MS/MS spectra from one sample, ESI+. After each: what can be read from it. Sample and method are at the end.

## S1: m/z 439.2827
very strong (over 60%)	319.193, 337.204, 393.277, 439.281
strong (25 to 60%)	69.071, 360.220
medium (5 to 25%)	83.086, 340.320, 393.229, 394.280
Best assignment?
Ranked ion formulas (unconfirmed): C20H43N2O6S+ (score 0.10, explains 52%). Neutral losses: CH2O2 to 393.277. RT 7.5 min.

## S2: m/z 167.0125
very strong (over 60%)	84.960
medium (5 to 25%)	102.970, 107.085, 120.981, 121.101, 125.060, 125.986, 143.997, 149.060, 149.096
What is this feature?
Ion formula probably C11H3O2+. May be an in-source fragment. Some main peaks are unassigned, so the spectrum may be mixed. RT 7.7 min.

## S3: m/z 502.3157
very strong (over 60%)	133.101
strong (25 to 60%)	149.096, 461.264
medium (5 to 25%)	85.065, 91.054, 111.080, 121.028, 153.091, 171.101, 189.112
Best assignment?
[M+NH4]+ of C29H40O6, probably CCCc1ccc(C2OC(C(O)CO)C3OC(c4ccc(CCC)cc4)OC(CCC)C3O2)cc1. Likely class: Benzene and substituted derivatives. Confidence 0.79. RT 7.8 min.
Annotated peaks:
  85.065 C5H9O+
  91.054 C7H7+ benzyl/tropylium
  111.080 C7H11O+
  121.028 C7H5O2+
  133.101 C10H13+
  149.096 C10H13O+
  153.091 C9H13O2+
  171.101 C9H15O3+
  189.112 C9H17O4+
Structure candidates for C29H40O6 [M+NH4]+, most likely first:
  CCCc1ccc(C2OC(C(O)CO)C3OC(c4ccc(CCC)cc4)OC(CCC)C3O2)cc1 (79%)
  none of these (21%)

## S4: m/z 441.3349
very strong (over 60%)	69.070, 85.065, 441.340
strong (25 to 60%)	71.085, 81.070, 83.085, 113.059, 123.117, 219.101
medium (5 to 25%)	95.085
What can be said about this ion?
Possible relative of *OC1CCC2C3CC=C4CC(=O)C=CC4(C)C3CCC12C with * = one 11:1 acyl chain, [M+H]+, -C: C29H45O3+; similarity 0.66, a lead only. Ranked ion formulas (unconfirmed): C29H45O3+ (score 0.90, explains 96%). Under C29H45O3+: peaks explained: 219.101 C13H15O3+, 123.117 C9H15+, 113.059 C6H9O2+, 95.085 C7H11+, 85.065 C5H9O+, 83.085 C6H11+, 81.070 C6H9+, 71.085 C5H11+, 69.070 C5H9+. RT 7.8 min.

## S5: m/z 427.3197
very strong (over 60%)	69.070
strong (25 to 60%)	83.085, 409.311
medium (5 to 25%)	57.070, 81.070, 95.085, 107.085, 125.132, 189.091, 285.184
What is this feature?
Ion C28H43O3+, likely [M+H]+ of C28H42O3; structure open. Likely class: Steroids and steroid derivatives. Confidence 0.82. RT 7.9 min.
Annotated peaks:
  57.070 C4H9+
  69.070 C5H9+
  81.070 C6H9+
  83.085 C6H11+
  95.085 C7H11+
  107.085 C8H11+
  125.132 C9H17+
  189.091 C12H13O2+
  285.184 C19H25O2+
Structure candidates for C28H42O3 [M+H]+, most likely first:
  5,8-Epidioxyergosta-6,9(11),22-trien-3-ol, CC(C)C(C)C=CC(C)C1CCC2C34C=CC5(CC(O)CCC5(C)C3=CCC12C)OO4 (7%)
  CC(C)C(C)C=CC(C)C1CCC2C3C(=O)C4OC45CC(O)CCC5(C)C3=CCC12C (6%)
  none of these (87%)

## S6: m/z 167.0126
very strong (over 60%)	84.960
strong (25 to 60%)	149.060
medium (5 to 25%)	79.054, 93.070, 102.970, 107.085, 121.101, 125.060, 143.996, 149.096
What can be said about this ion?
No confident match or formula. RT 7.9 min.

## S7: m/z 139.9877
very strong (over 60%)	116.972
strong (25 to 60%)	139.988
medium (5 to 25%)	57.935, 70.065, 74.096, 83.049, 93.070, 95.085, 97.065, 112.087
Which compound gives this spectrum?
No confident match or formula. RT 7.9 min.

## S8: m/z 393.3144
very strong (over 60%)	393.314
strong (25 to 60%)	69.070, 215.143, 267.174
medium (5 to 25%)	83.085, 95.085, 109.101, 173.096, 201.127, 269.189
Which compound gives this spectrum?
The ion is C28H41O+. A better scan would help confirm this. Confidence 0.94. RT 7.9 min.
Annotated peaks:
  69.070 C5H9+
  83.085 C6H11+
  95.085 C7H11+
  109.101 C8H13+
  173.096 C12H13O+
  201.127 C14H17O+
  215.143 C15H19O+
  267.174 C19H23O+
  269.189 C19H25O+
  393.314 C28H41O+ (precursor)

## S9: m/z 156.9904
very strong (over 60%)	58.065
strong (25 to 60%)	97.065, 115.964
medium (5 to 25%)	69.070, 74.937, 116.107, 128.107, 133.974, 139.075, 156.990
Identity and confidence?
No confident match or formula. RT 7.9 min.

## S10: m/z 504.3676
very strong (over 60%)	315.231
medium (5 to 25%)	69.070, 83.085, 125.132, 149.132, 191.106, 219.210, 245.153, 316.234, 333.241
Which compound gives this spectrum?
Ion C30H50NO5+, likely [M+NH4]+ of C30H46O5; structure open. Confidence 0.89. RT 7.9 min.
Annotated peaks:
  69.070 C5H9+
  83.085 C6H11+
  125.132 C9H17+
  149.132 C11H17+
  191.106 C12H15O2+
  219.210 C16H27+
  245.153 C16H21O2+
  315.231 C21H31O2+
  333.241 C21H33O3+

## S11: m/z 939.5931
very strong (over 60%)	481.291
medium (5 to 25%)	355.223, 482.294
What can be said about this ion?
Ion C56H84NaO10+, likely [2M+Na]+ of C28H42O5; structure open. Likely class: Prenol lipids. Another ion of the same compound would help confirm this. Confidence 0.78. RT 8.0 min.
Annotated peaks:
  355.223 C21H32NaO3+
  481.291 C28H42NaO5+

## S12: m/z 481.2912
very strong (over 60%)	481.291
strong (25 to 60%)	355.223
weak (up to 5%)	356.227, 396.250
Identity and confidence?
Ion C28H42NaO5+, likely [M+Na]+ of C28H42O5; structure open. Likely class: Prenol lipids. Confidence 0.84. RT 8.0 min.
Annotated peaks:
  355.223 C21H32NaO3+
  481.291 C28H42NaO5+ (precursor)
Structure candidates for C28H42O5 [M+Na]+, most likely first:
  Chaxine B, CC(C)C(C)C=CC(C)C1CCC2C(=CC(=O)OC3(C)CCC(O)CC3=O)C(=O)CCC21C (30%)
  CC(C)C(C)C=CC(C)C1CCC2C(=CC(=O)OC3CCC(C)(O)C(=O)C3)C(=O)CCC21C (5%)
  none of these (65%)

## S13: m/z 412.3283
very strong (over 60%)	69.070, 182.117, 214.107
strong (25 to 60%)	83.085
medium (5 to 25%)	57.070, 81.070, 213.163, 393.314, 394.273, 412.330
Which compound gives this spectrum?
Low-mass fragments fit 83.085 C6H11+, 81.070 C6H9+, 69.070 C5H9+, 57.070 C4H9+. RT 8.0 min.

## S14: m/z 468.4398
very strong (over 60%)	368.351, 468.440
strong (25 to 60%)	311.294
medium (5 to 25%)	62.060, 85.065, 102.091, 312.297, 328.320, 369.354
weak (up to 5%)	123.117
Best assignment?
[M+H]+ of C29H57NO3; probably CCCCCCCCCCCCCCCCCC(=O)OCCN1C(C)(C)CC(O)CC1(C)C or a near isomer. Likely class: Fatty Acyls. Confidence 0.71. RT 8.1 min.
Annotated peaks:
  62.060 C2H8NO+
  85.065 C5H9O+
  102.091 C5H12NO+
  123.117 C9H15+
  311.294 C20H39O2+
  328.320 C20H42NO2+
  368.351 C23H46NO2+
  468.440 C29H58NO3+ (precursor)
Structure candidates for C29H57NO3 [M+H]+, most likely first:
  CCCCCCCCCCCCCCCCCC(=O)OCCN1C(C)(C)CC(O)CC1(C)C (71%)
  none of these (29%)

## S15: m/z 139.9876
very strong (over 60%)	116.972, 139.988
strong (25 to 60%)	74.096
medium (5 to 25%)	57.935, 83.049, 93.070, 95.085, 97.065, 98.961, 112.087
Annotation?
Unknown. RT 8.1 min.

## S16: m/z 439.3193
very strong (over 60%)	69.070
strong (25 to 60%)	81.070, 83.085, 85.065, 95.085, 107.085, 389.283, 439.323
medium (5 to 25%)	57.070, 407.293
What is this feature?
Ion formula probably C29H43O3+. Confidence 0.81. RT 8.1 min.
Annotated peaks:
  57.070 C4H9+
  69.070 C5H9+
  81.070 C6H9+
  83.085 C6H11+
  85.065 C5H9O+
  95.085 C7H11+
  107.085 C8H11+
  389.283 C28H37O+ (loss of CH6O2)
  407.293 C28H39O2+ (loss of CH4O)
  439.323 C29H43O3+ (precursor)

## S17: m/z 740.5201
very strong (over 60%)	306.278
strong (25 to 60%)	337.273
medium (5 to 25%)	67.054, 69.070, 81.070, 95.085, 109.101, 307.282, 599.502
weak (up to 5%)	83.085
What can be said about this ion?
Ion C41H75NO8P+, likely [M+H]+ of C41H74NO8P; structure open. Confidence 0.99. RT 8.2 min.
Annotated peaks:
  67.054 C5H7+
  69.070 C5H9+
  81.070 C6H9+
  83.085 C6H11+
  95.085 C7H11+
  109.101 C8H13+
  306.278 C20H36NO+
  337.273 C21H37O3+
  599.502 C39H67O4+
Structure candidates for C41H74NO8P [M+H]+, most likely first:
  LNAPE 18:2/N-18:2, CCCCCC=CCC=CCCCCCCCC(=O)NCCOP(=O)(O)OCC(O)COC(=O)CCCCCCCC=CCC=CCCCCC (30%)
  none of these (70%)

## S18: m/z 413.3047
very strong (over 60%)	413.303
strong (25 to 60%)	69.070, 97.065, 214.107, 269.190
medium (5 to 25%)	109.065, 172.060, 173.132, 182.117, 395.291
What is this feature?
Ion formula probably C27H41O3+. Confidence 0.57. RT 8.2 min.
Annotated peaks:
  69.070 C5H9+
  97.065 C6H9O+
  109.065 C7H9O+
  173.132 C13H17+
  269.190 C19H25O+
  413.303 C27H41O3+ (precursor)
Structure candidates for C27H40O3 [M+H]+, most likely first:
  spirost-4-en-3-one, CC1CCC2(OC1)OC1CC3C4CCC5=CC(=O)CCC5(C)C4CCC3(C)C1C2C (44%)
  none of these (56%)

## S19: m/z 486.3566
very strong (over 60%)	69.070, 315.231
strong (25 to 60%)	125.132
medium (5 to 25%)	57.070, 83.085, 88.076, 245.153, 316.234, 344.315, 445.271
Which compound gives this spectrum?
Ion formula probably C30H48NO4+. Confidence 0.81. RT 8.2 min.
Annotated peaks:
  57.070 C4H9+
  69.070 C5H9+
  83.085 C6H11+
  125.132 C9H17+
  245.153 C16H21O2+
  315.231 C21H31O2+
  344.315 C20H42NO3+

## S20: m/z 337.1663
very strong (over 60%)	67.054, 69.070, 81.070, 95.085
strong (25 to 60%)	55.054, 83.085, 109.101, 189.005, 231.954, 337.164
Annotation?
Likely nickel adduct ion: NiC18H31O2+. A better scan would help confirm this. Confidence 0.93. RT 8.3 min.

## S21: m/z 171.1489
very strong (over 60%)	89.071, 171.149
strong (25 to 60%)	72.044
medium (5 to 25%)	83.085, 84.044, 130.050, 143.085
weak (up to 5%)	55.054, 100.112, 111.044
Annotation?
[M+H]+ of C9H18N2O; best candidate, uncertain: 3-Cyclohexyl-1,1-dimethylurea, CN(C)C(=O)NC1CCCCC1. Confidence 0.63. RT 8.3 min.
Annotated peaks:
  55.054 C4H7+
  72.044 C3H6NO+ (loss of C6H13N)
  83.085 C6H11+ (loss of C3H8N2O)
  84.044 C4H6NO+ (loss of C5H13N)
  89.071 C3H9N2O+ (loss of C6H10)
  100.112 C6H14N+ (loss of C3H5NO)
  171.149 C9H19N2O+ (precursor)
Structure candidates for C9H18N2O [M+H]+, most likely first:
  3-Cyclohexyl-1,1-dimethylurea, CN(C)C(=O)NC1CCCCC1 (63%)
  none of these (37%)

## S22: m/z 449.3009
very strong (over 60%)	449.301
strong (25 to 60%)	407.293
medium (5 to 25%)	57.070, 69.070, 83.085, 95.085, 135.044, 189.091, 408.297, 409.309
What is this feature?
Ion formula probably C28H42NaO3+. Another ion of the same compound would help confirm this. Confidence 0.77. RT 8.3 min.
Annotated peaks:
  57.070 C4H9+
  69.070 C5H9+
  83.085 C6H11+
  95.085 C7H11+
  135.044 C8H7O2+
  189.091 C12H13O2+
  407.293 C28H39O2+ (loss of H3NaO)
  409.309 C28H41O2+ (loss of HNaO)
  449.301 C28H42NaO3+ (precursor)

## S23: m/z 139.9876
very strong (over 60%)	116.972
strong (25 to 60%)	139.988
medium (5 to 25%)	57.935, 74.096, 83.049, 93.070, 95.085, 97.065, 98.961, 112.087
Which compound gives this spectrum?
No confident match or formula. RT 8.3 min.

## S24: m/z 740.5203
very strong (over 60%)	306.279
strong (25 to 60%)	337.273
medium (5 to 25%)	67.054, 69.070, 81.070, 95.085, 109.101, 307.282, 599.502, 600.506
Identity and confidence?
Ion C41H75NO8P+, likely [M+H]+ of C41H74NO8P; structure open. Likely class: Glycerophospholipids. Confidence 0.99. RT 8.4 min.
Annotated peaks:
  67.054 C5H7+
  69.070 C5H9+
  81.070 C6H9+
  95.085 C7H11+
  109.101 C8H13+
  306.279 C20H36NO+
  337.273 C21H37O3+
  599.502 C39H67O4+
Structure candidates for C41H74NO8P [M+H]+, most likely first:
  LNAPE 18:2/N-18:2, CCCCCC=CCC=CCCCCCCCC(=O)NCCOP(=O)(O)OCC(O)COC(=O)CCCCCCCC=CCC=CCCCCC (30%)
  none of these (70%)

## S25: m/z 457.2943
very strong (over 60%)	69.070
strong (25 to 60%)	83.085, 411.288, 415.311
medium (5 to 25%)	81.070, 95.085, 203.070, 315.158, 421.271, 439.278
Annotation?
Ion C28H41O5+, likely [M+H]+ of C28H40O5; structure open. Confidence 0.75. RT 8.4 min.
Annotated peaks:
  69.070 C5H9+
  81.070 C6H9+
  83.085 C6H11+
  95.085 C7H11+
  203.070 C12H11O3+
  315.158 C19H23O4+
  411.288 C27H39O3+ (loss of CH2O2)

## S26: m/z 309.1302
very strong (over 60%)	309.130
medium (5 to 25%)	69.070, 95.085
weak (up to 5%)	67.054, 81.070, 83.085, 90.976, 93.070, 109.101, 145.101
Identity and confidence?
Ion C14H22NaO6+, likely [M+Na]+ of C14H22O6; structure open. Confidence 0.72. RT 8.4 min.
Annotated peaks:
  67.054 C5H7+
  69.070 C5H9+
  81.070 C6H9+
  83.085 C6H11+
  93.070 C7H9+
  95.085 C7H11+
  109.101 C8H13+
  145.101 C11H13+
  309.130 C14H22NaO6+ (precursor)

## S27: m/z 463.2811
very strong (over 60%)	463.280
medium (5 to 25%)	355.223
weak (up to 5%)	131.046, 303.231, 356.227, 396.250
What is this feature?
Ion C28H40NaO4+, likely [M+Na]+ of C28H40O4; structure open. Confidence 0.82. RT 8.5 min.
Annotated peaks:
  131.046 C7H8NaO+
  303.231 C20H31O2+
  355.223 C21H32NaO3+
  463.280 C28H40NaO4+ (precursor)
Structure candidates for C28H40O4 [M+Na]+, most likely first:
  Jiangxienone, CC(C)C(C)C=CC(C)C1CCC2C(=CC(=O)OC3(C)CCC=CC3=O)C(=O)CCC21C (43%)
  none of these (57%)

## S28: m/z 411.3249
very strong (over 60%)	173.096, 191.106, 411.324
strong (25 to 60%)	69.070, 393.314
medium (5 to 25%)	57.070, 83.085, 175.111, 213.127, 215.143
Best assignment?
[M+H]+ of C28H42O2; a weak lead is CC(C)C(C)C=CC(C)C1CCC2C3=C(CCC21C)C1(C)CCC(O)CC1=CC3=O or something close to it. Confidence 0.50. RT 8.5 min.
Annotated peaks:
  57.070 C4H9+
  69.070 C5H9+
  83.085 C6H11+
  173.096 C12H13O+
  175.111 C12H15O+
  191.106 C12H15O2+
  213.127 C15H17O+
  215.143 C15H19O+
  393.314 C28H41O+ (loss of H2O)
  411.324 C28H43O2+ (precursor)
Structure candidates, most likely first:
  CC(C)C(C)C=CC(C)C1CCC2C3=C(CCC21C)C1(C)CCC(O)CC1=CC3=O as [M+H]+ (36%)
  Ergosterol peroxide, CC(C)C(C)C=CC(C)C1CCC2C1(C)CCC1C23C=CC2(CC(O)CCC12C)OO3 as [M+H-H2O]+ (5%)
  none of these (59%)

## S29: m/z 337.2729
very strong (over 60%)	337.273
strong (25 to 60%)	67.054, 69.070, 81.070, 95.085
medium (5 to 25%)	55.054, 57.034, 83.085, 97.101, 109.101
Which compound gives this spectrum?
A weak lead: MG 18:2, C21H38O4, [M+H-H2O]+. Confidence 0.70. RT 8.6 min.
Annotated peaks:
  55.054 C4H7+
  57.034 C3H5O+
  67.054 C5H7+
  69.070 C5H9+
  81.070 C6H9+
  83.085 C6H11+
  95.085 C7H11+
  97.101 C7H13+
  109.101 C8H13+
  337.273 C21H37O3+ (precursor)

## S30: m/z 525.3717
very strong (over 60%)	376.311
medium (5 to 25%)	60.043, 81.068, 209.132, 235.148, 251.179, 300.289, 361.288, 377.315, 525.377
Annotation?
Ranked ion formulas (unconfirmed): C29H53N2O4S+ (score 0.14, explains 85%). RT 8.6 min.

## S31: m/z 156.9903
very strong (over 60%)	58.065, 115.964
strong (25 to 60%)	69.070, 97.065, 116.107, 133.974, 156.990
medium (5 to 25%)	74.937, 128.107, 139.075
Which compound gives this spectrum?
No confident match or formula. RT 8.6 min.

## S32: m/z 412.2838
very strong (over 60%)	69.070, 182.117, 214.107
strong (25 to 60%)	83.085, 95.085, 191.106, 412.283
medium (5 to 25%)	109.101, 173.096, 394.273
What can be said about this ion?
Ion C26H38NO3+, likely [M+H]+ of C26H37NO3; structure open. Confidence 0.79. RT 8.7 min.
Annotated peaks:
  69.070 C5H9+
  83.085 C6H11+
  95.085 C7H11+
  109.101 C8H13+
  173.096 C12H13O+
  182.117 C10H16NO2+
  191.106 C12H15O2+
  394.273 C26H36NO2+ (loss of H2O)
  412.283 C26H38NO3+ (precursor)

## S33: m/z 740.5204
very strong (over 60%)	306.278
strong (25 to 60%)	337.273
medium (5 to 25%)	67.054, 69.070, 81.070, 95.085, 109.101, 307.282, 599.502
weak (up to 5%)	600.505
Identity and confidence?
Ion C41H75NO8P+, likely [M+H]+ of C41H74NO8P; structure open. Likely class: Glycerophospholipids. Confidence 0.99. RT 8.7 min.
Annotated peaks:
  67.054 C5H7+
  69.070 C5H9+
  81.070 C6H9+
  95.085 C7H11+
  109.101 C8H13+
  306.278 C20H36NO+
  337.273 C21H37O3+
  599.502 C39H67O4+
Structure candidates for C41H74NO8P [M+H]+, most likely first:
  LNAPE 18:2/N-18:2, CCCCCC=CCC=CCCCCCCCC(=O)NCCOP(=O)(O)OCC(O)COC(=O)CCCCCCCC=CCC=CCCCCC (30%)
  none of these (70%)

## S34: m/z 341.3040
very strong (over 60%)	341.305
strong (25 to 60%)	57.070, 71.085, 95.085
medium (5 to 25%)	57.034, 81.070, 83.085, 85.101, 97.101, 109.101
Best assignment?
Probably MG 18:0, C21H42O4, as [M+H-H2O]+. Confidence 0.80. RT 8.7 min.
Annotated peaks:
  57.034 C3H5O+
  57.070 C4H9+
  71.085 C5H11+
  81.070 C6H9+
  83.085 C6H11+
  85.101 C6H13+
  95.085 C7H11+
  97.101 C7H13+
  109.101 C8H13+
  341.305 C21H41O3+ (precursor)

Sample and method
Organism: Alternaria
MS platform: Q Exactive
Method: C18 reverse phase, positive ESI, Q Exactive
Time: 3 weeks
Material: fungal culture extract
Extract: ethyl acetate
Data set: Chemical and Genetic Fungal Diversity
